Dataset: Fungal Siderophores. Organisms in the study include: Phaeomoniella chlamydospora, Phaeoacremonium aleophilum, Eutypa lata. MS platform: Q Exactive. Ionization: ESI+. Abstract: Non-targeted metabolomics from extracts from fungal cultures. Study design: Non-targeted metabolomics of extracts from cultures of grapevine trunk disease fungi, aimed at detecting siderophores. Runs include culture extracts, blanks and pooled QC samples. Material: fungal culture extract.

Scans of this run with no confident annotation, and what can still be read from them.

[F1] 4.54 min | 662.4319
59.0495 (int. 144) C3H7O+
83.0491 (int. 468) C5H7O+
87.0440 (int. 230) C4H7O2+
89.0596 (int. 999) C4H9O2+
97.0647 (int. 379) C6H9O+
101.0596 (int. 355) C5H9O2+
103.0752 (int. 108) C5H11O2+
133.0856 (int. 534) C6H13O3+
147.1011 (int. 107) C7H15O3+
662.4323 (int. 293) C30H64NO14+ precursor
Identity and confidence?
Likely formula C30H60O14 ([M+NH4]+, ion C30H64NO14+). This scan alone may not settle the call. Confidence 0.80.

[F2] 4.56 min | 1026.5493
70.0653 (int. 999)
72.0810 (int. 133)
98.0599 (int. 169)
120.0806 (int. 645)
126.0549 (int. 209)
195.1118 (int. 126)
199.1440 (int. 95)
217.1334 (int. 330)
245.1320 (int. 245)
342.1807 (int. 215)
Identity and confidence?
Small ions: 126.0549 C6H8NO2+, 120.0806 C8H10N+, 98.0599 C5H8NO+, 72.0810 C4H10N+, 70.0653 C4H8N+. Formula: undetermined. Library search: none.

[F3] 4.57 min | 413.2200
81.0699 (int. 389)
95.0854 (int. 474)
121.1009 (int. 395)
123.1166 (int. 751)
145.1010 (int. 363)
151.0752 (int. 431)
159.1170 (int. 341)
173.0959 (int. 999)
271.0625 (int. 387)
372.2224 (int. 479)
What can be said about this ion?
Small ions: 159.1170 C12H15+, 151.0752 C9H11O2+, 145.1010 C11H13+, 123.1166 C9H15+, 121.1009 C9H13+, 95.0854 C7H11+, 81.0699 C6H9+. Formula: undetermined. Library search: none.
